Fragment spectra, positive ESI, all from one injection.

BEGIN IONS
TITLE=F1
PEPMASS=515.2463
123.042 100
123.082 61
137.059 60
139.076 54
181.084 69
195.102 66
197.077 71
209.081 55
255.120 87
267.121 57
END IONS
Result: Best ion formula, uncertain: C23H40NaO11+. A better scan would help confirm this. Elutes at 9.7 min.
Peak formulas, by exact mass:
  267.121 C12H20NaO5+
  255.120 C11H20NaO5+
  195.102 C11H15O3+
  181.084 C8H14NaO3+
  139.076 C8H11O2+

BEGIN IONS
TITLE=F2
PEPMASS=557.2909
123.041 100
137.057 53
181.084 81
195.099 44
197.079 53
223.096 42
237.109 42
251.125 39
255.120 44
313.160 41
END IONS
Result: Ranked ion formulas (unconfirmed): C26H46NaO11+ 0.10. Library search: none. Elutes at 9.6 min.

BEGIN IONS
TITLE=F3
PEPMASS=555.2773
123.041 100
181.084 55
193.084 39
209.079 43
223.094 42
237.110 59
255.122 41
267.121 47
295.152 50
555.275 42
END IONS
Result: Ranked ion formulas (unconfirmed): C26H44NaO11+ 0.14. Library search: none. Elutes at 9.9 min.

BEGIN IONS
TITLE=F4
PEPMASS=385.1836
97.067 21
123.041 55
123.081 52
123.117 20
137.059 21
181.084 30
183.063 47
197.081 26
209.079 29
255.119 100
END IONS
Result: By mass alone: 123.117 C9H15+. Ranked ion formulas (unconfirmed): C17H30NaO8+ 0.14. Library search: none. Elutes at 9.2 min.

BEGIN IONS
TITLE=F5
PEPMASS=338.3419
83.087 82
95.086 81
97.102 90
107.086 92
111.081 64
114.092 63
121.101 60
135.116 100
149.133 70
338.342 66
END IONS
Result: C22H44NO+; most likely C22H43NO as [M+H]+. No structure assigned. Likely class: Fatty Acyls. Elutes at 9.7 min.
Peak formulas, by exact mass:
  338.342 C22H44NO+ (precursor)
  149.133 C11H17+ (C11H27NO lost)
  135.116 C10H15+
  121.101 C9H13+
  114.092 C6H12NO+
  111.081 C7H11O+
  107.086 C8H11+
  97.102 C7H13+
  95.086 C7H11+
  83.087 C6H11+

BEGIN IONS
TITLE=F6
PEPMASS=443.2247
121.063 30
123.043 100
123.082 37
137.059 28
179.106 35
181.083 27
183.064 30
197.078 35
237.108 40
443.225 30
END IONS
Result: Best ion formula, uncertain: C20H36NaO9+. A better scan would help confirm this. Elutes at 9.7 min.
Peak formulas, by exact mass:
  443.225 C20H36NaO9+ (precursor)
  181.083 C8H14NaO3+
  179.106 C9H16NaO2+
  121.063 C6H10NaO+

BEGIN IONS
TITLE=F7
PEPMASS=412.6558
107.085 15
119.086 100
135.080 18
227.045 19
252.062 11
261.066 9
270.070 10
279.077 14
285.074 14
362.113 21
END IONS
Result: By mass alone: 119.086 C9H11+. No formula scored well. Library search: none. Elutes at 6.2 min.

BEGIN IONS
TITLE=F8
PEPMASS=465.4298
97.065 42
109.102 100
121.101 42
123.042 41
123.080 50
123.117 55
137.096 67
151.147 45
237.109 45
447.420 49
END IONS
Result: Best ion formula, uncertain: C30H57O3+. Elutes at 9.8 min.
Peak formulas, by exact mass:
  447.420 C30H55O2+ (H2O lost)
  137.096 C9H13O+
  123.117 C9H15+
  121.101 C9H13+
  109.102 C8H13+
  97.065 C6H9O+

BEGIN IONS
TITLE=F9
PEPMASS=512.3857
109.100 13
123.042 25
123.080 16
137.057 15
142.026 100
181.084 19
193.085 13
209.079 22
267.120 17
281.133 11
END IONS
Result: Best ion formula, uncertain: C29H55NO4P+. Elutes at 8.5 min.

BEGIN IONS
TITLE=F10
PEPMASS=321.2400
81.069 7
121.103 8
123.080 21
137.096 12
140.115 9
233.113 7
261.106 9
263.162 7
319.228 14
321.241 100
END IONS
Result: Composition C18H34NaO3+; not identified further. This ion alone may not settle the call. Elutes at 7.8 min.

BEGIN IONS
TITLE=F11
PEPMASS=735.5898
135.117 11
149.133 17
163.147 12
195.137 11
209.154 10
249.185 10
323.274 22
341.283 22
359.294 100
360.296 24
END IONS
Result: Tentatively CC(CCC(=O)OC1CCC2(C)C(CCC3C2CCC2(C)C(C(C)CCC(=O)O)CCC32)C1)C1CCC2C3CCC4CC(O)CCC4(C)C3CCC12C or a related isomer (C48H78O5, [M+H]+). Elutes at 7.4 min.
Chance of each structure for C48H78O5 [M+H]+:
  CC(CCC(=O)OC1CCC2(C)C(CCC3C2CCC2(C)C(C(C)CCC(=O)O)CCC32)C1)C1CCC2C3CCC4CC(O)CCC4(C)C3CCC12C: 25%
  CC(CCC(=O)OC(=O)CCC(C)C1CCC2C3CCC4CC(O)CCC4(C)C3CCC12C)C1CCC2C3CCC4CC(O)CCC4(C)C3CCC12C: 4%
  something else: 71%
Peak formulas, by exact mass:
  359.294 C24H39O2+
  341.283 C24H37O+
  323.274 C24H35+
  249.185 C16H25O2+
  209.154 C13H21O2+
  195.137 C12H19O2+
  163.147 C12H19+
  149.133 C11H17+
  135.117 C10H15+

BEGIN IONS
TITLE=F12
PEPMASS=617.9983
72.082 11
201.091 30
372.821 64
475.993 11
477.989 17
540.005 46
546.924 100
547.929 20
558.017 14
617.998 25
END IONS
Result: Likely inorganic or metal-containing ion. Elutes at 6.6 min.

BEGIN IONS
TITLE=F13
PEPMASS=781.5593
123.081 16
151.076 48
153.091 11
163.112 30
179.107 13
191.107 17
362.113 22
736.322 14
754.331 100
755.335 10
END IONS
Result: Best ion formula, uncertain: C48H77O8+. A better scan would help confirm this. Elutes at 6.2 min.
Peak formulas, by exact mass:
  191.107 C12H15O2+
  179.107 C11H15O2+
  163.112 C11H15O+
  153.091 C9H13O2+
  151.076 C9H11O2+

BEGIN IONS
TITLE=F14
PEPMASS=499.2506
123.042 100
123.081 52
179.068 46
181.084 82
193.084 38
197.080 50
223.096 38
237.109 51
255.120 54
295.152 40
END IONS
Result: Best ion formula, uncertain: C23H40NaO10+. Elutes at 9.6 min.
Peak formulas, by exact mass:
  295.152 C14H24NaO5+
  255.120 C11H20NaO5+
  237.109 C11H18NaO4+
  193.084 C9H14NaO3+
  181.084 C8H14NaO3+
  179.068 C8H12NaO3+

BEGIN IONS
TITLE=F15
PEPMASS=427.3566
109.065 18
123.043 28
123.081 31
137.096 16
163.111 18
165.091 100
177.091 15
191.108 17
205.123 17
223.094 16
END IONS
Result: Best ion formula, uncertain: C29H47O2+. Elutes at 8.7 min.
Chance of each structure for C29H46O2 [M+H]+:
  CC(C)=CCCC(C)=CCCC(C)CCCC1(C)CCc2c(C)c(O)c(C)c(C)c2O1: 45%
  CC(C)=CCCC(C)=CCCC(C)=CCCC(C)CCc1c(C)c(O)c(C)c(C)c1O: 4%
  something else: 51%
Peak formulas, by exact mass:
  205.123 C13H17O2+
  191.108 C12H15O2+
  177.091 C11H13O2+
  165.091 C10H13O2+
  163.111 C11H15O+
  137.096 C9H13O+
  109.065 C7H9O+

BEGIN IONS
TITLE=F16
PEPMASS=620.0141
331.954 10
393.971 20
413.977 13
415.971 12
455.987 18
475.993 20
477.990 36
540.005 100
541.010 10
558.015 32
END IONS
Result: Likely inorganic or metal-containing ion. Elutes at 6.1 min.

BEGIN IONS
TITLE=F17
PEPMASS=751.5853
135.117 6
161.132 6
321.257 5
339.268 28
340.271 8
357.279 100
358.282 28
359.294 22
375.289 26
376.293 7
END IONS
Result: Tentatively CC(CCC(=O)O)C1CCC2C3CCC4CC(OC(=O)CCC(C)C5CCC6C7CCC8CC(O)CCC8(C)C7CC(O)C56C)CCC4(C)C3CCC12C or a related isomer (C48H78O6, [M+H]+). Likely class: Steroids and steroid derivatives. Elutes at 7.5 min.
Chance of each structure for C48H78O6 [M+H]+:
  CC(CCC(=O)O)C1CCC2C3CCC4CC(OC(=O)CCC(C)C5CCC6C7CC(O)C8CC(O)CCC8(C)C7CCC56C)CCC4(C)C3CCC12C: 12%
  CC(CCC(=O)OC1CCC2(C)C(CCC3C2CC(O)C2(C)C(C(C)CCC(=O)O)CCC32)C1)C1CCC2C3CCC4CC(O)CCC4(C)C3CCC12C: 9%
  CC(CCC(=O)O)C1CCC2C3CCC4CC(OC(=O)CCC(C)C5CCC6C7CCC8CC(O)CCC8(C)C7CC(O)C56C)CCC4(C)C3CCC12C: 8%
  CC(CCC(=O)OC1CCC2(C)C(C1)CC(O)C1C2CCC2(C)C(C(C)CCC(=O)O)CCC12)C1CCC2C3CCC4CC(O)CCC4(C)C3CCC12C (in silico): 6%
  CC(CCC(=O)O)C1CCC2C3CCC4CC(OC(=O)CCC(C)C5CCC6C7C(O)CC8CC(O)CCC8(C)C7CCC56C)CCC4(C)C3CCC12C: 5%
  something else: 60%
Peak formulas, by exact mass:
  375.289 C24H39O3+
  359.294 C24H39O2+
  357.279 C24H37O2+
  339.268 C24H35O+
  321.257 C24H33+
  161.132 C12H17+
  135.117 C10H15+

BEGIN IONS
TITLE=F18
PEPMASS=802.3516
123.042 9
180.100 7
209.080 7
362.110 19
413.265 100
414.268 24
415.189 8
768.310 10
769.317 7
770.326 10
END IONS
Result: Best ion formula, uncertain: C43H52N3O12+. Elutes at 5.9 min.
Chance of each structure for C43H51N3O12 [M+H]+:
  COC1C=COC2(C)Oc3c(C)c(O)c4c(O)c(c5c(nc6cc(C)ccn65)c4c3C2=O)NC(=O)C(CO)=CC=CC(C)C(O)C(C)C(O)C(C)C(OC(C)=O)C1C: 22%
  COC1C=COC2(C)Oc3c(C)c(O)c4c(O)c(c(C=Nc5ccccn5)c(O)c4c3C2=O)NC(=O)C(C)=CC=CC(C)C(O)C(C)C(O)C(C)C(OC(C)=O)C1C: 5%
  COC1C=COC2(C)Oc3c(C)c(O)c4c(O)c(c5c(nc6cc(C)ccn65)c4c3C2=O)NC(=O)C(C)=CC=CC(C)C(O)C(C)(O)C(O)C(C)C(OC(C)=O)C1C: 5%
  something else: 68%
Peak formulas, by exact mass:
  770.326 C42H48N3O11+ (CH4O lost)
  768.310 C42H46N3O11+ (CH6O lost)
  413.265 C21H37N2O6+
  362.110 C14H20NO10+

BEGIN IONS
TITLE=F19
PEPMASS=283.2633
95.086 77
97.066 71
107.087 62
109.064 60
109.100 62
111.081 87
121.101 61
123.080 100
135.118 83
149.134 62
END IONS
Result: C18H35O2+; most likely C18H34O2 as [M+H]+. No structure assigned. Elutes at 8.9 min.
Peak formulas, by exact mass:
  135.118 C10H15+ (C8H20O2 lost)
  121.101 C9H13+ (C9H22O2 lost)
  111.081 C7H11O+ (C11H24O lost)
  109.064 C7H9O+ (C11H26O lost)
  97.066 C6H9O+ (C12H26O lost)
  95.086 C7H11+ (C11H24O2 lost)

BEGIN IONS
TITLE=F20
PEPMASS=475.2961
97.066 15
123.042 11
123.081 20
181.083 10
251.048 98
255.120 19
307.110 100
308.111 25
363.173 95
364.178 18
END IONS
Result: [M+H]+ of C28H43O4P; best candidate, uncertain: bis(2,4-ditert-butylphenyl) hydrogen phosphate, CC(C)(C)c1ccc(OP(=O)(O)Oc2ccc(C(C)(C)C)cc2C(C)(C)C)c(C(C)(C)C)c1. Likely class: Organic phosphoric acids and derivatives. Elutes at 8.4 min.
Chance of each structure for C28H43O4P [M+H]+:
  bis(2,4-ditert-butylphenyl) hydrogen phosphate, CC(C)(C)c1ccc(OP(=O)(O)Oc2ccc(C(C)(C)C)cc2C(C)(C)C)c(C(C)(C)C)c1: 66%
  something else: 34%
Peak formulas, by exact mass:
  363.173 C20H28O4P+ (C8H16 lost)
  307.110 C16H20O4P+ (C12H24 lost)
  251.048 C12H12O4P+
  97.066 C6H9O+

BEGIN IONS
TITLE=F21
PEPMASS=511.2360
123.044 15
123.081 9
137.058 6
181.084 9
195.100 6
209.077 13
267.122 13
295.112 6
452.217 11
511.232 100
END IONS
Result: No formula scored well. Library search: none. Elutes at 7.2 min.

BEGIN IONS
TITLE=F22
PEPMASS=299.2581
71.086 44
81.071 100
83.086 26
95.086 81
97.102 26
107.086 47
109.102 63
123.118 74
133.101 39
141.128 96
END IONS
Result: [M+H]+ of C18H34O3; best candidate, uncertain: 10-Oxooctadecanoic acid, CCCCCCCCC(=O)CCCCCCCCC(=O)O. Likely class: Fatty Acyls. Elutes at 7.8 min.
Chance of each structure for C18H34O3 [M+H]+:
  10-Oxooctadecanoic acid, CCCCCCCCC(=O)CCCCCCCCC(=O)O: 65%
  something else: 35%
Peak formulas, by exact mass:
  141.128 C9H17O+ (C9H18O2 lost)
  133.101 C10H13+ (C8H22O3 lost)
  123.118 C9H15+ (C9H20O3 lost)
  109.102 C8H13+ (C10H22O3 lost)
  107.086 C8H11+ (C10H24O3 lost)
  97.102 C7H13+
  95.086 C7H11+
  83.086 C6H11+
  81.071 C6H9+
  71.086 C5H11+

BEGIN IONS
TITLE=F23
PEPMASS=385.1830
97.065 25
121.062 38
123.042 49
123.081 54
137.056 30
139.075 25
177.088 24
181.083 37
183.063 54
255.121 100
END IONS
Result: Ranked ion formulas (unconfirmed): C17H30NaO8+ 0.16. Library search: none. Elutes at 9.8 min.

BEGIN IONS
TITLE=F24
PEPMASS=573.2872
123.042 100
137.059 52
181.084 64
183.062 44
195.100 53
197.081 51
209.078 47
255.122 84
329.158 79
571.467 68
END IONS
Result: No formula scored well. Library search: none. Elutes at 9.7 min.

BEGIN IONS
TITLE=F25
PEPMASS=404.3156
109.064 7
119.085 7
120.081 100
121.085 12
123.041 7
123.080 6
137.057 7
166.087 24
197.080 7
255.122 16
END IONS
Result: Ranked ion formulas (unconfirmed): C25H42NO3+ 0.70. Top candidate: [M+H]+ of C25H41NO3. If C25H42NO3+: peaks explained: 166.087 C9H12NO2+, 120.081 C8H10N+, 119.085 C9H11+, 109.064 C7H9O+. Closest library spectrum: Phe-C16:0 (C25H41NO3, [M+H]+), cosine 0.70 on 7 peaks; too weak to name it. Elutes at 8.8 min.

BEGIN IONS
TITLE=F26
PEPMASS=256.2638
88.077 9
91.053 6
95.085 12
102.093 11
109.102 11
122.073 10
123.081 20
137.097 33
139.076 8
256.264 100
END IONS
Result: Composition C16H34NO+; not identified further. Elutes at 8.2 min.

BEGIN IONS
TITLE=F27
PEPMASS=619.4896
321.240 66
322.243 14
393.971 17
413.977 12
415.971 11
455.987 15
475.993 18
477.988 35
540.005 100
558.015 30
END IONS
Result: Best ion formula, uncertain: C36H68NaO6+. A better scan would help confirm this. Some main peaks are unassigned, so the spectrum may be mixed. Elutes at 7.8 min.

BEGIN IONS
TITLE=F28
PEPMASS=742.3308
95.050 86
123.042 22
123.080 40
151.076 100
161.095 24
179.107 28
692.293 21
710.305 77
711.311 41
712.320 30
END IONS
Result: Tentatively COC1C=COC2(C)Oc3c(C)c(O)c4c(O)c(c5c(nc6cc(C)ccn65)c4c3C2=O)NC(=O)C(C)=CC=CC(C)C(O)C(C)C(O)C(C)C(=O)C1C or a related isomer (C41H47N3O10, [M+H]+). Elutes at 6.0 min.
Chance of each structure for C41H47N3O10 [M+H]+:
  COC1C=COC2(C)Oc3c(C)c(O)c4c(O)c(c5c(nc6cc(C)ccn65)c4c3C2=O)NC(=O)C(C)=CC=CC(C)C(O)C(C)C(O)C(C)C(=O)C1C: 40%
  COC1C=COC2(C)Oc3c(C)c(O)c4c(O)c(c5c(nc6cc(C)ccn65)c4c3C2=O)NC(=O)C(C)=CC=CC(C)C(O)C(C)C(=O)C(C)C(O)C1C (in silico): 4%
  something else: 56%
Peak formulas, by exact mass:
  712.320 C40H46N3O9+ (CH2O lost)
  710.305 C40H44N3O9+ (CH4O lost)
  692.293 C40H42N3O8+ (CH6O2 lost)
  179.107 C11H15O2+
  151.076 C9H11O2+
  95.050 C6H7O+

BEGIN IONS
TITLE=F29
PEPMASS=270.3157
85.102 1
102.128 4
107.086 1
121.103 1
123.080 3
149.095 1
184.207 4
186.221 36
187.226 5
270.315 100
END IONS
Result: Composition C18H40N+; not identified further. A better scan would help confirm this. Elutes at 6.7 min.
Peak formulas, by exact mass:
  270.315 C18H40N+ (precursor)
  186.221 C12H28N+ (C6H12 lost)
  184.207 C12H26N+ (C6H14 lost)
  102.128 C6H16N+ (C12H24 lost)

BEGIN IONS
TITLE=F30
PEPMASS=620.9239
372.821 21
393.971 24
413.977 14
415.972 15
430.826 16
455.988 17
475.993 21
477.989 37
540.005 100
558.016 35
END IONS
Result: Likely inorganic or metal-containing ion. Elutes at 6.3 min.

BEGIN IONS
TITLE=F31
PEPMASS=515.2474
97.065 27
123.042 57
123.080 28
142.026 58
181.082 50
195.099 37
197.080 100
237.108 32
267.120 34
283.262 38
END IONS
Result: Best ion formula, uncertain: C21H35N6O9+. This spectrum alone may not be enough to confirm it. Elutes at 8.6 min.
Peak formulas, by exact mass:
  181.082 C5H13N2O5+
  142.026 C4H4N3O3+
  97.065 C6H9O+

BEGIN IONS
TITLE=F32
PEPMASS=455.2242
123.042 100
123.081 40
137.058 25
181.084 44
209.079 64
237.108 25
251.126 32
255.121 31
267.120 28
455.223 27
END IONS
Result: Best ion formula, uncertain: C21H36NaO9+. This spectrum alone may not be enough to confirm it. Elutes at 9.8 min.
Peak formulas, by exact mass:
  267.120 C12H20NaO5+ (C9H16O4 lost)
  251.126 C12H20NaO4+
  237.108 C11H18NaO4+
  181.084 C8H14NaO3+

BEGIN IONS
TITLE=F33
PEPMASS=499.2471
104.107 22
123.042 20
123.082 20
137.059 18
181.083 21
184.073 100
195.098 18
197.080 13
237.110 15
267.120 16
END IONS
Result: By mass alone: 104.107 C5H14NO+. No formula scored well. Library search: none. Elutes at 7.0 min.

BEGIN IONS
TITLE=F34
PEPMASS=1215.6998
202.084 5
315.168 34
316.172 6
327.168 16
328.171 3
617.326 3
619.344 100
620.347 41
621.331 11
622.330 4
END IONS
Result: Best ion formula, uncertain: C66H96N8NaO12+. Some main peaks are unassigned, so the spectrum may be mixed. Elutes at 5.9 min.

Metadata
Organism listed for the study: Homo sapiens
Mass spectrometer: maXis
Study design: A foodomics reference dataset profiling metabolites of many foods, beverages, feces and plasma by untargeted LC-MS/MS. Each run is a different food item, so there is no designed comparison between conditions.
Extract: ethanol
Method: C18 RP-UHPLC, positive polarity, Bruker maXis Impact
Data set: CIAO C18-LC-MS/MS Positive Polarity
